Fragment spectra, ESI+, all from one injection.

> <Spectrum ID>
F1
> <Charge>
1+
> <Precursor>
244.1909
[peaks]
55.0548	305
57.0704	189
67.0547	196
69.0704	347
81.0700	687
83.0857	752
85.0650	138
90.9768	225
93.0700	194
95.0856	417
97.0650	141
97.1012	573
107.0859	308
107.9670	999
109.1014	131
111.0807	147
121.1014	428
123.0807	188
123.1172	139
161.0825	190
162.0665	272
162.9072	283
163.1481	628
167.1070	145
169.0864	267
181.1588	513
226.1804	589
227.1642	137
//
Likely formula C13H25NO3 ([M+H]+, ion C13H26NO3+). (p = 0.91). RT 7.0 min.
Candidates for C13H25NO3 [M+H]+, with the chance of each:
- 13-amino-13-oxotridecanoic acid, NC(=O)CCCCCCCCCCCC(=O)O (in silico) 0.12
- not listed 0.88
Peak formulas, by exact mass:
- 227.1642: C13H23O3+
- 226.1804: C13H24NO2+
- 181.1588: C12H21O+
- 167.1070: C10H15O2+
- 163.1481: C12H19+
- 123.1172: C9H15+
- 123.0807: C8H11O+
- 121.1014: C9H13+
- 111.0807: C7H11O+
- 109.1014: C8H13+
- 107.0859: C8H11+
- 97.1012: C7H13+
- 97.0650: C6H9O+
- 95.0856: C7H11+
- 93.0700: C7H9+
- 85.0650: C5H9O+
- 83.0857: C6H11+
- 81.0700: C6H9+
- 69.0704: C5H9+
- 67.0547: C5H7+
- 57.0704: C4H9+
- 55.0548: C4H7+

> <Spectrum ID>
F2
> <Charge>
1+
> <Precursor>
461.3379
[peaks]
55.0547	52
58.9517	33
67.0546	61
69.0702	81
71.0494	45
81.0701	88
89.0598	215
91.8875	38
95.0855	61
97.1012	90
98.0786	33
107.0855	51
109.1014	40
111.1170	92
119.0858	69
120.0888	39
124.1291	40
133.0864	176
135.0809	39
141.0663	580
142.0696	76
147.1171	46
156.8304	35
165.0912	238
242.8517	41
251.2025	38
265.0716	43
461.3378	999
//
Ion formula C27H45N2O4+; adduct and structure open. This scan alone may not settle the call. (p = 0.94). RT 5.3 min.
Peak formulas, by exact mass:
- 461.3378: precursor
- 165.0912: C10H13O2+
- 147.1171: C11H15+
- 141.0663: C6H9N2O2+
- 135.0809: C9H11O+
- 119.0858: C9H11+
- 111.1170: C8H15+
- 109.1014: C8H13+
- 107.0855: C8H11+
- 97.1012: C7H13+
- 95.0855: C7H11+
- 81.0701: C6H9+
- 71.0494: C4H7O+
- 69.0702: C5H9+
- 67.0546: C5H7+
- 55.0547: C4H7+

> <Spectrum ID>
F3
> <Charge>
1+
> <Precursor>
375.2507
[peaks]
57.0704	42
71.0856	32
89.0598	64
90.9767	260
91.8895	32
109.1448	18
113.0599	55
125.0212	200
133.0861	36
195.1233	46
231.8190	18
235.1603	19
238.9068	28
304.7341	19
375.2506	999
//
Best ion formula, uncertain: C21H36NaO4+. (p = 0.68). RT 6.5 min.
Peak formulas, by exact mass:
- 375.2506: precursor
- 125.0212: C4H6NaO3+
- 113.0599: C6H9O2+
- 71.0856: C5H11+
- 57.0704: C4H9+

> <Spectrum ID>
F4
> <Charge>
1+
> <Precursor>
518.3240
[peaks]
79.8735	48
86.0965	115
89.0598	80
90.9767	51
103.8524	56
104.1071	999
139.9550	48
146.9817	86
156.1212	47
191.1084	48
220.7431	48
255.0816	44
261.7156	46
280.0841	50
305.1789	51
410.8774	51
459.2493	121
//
Likely the lipid LPC 16:0 (C24H50NO7P, [M+Na]+). (p = 0.70). RT 5.3 min.
Peak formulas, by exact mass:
- 459.2493: C21H41NaO7P+
- 146.9817: C2H5NaO4P+
- 104.1071: C5H14NO+
- 86.0965: C5H12N+

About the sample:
Organism: Homo sapiens
Instrument: Q Exactive
Study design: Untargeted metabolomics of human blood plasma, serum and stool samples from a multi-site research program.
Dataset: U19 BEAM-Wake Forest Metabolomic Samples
Tags: Serum, Plasma, Fecal
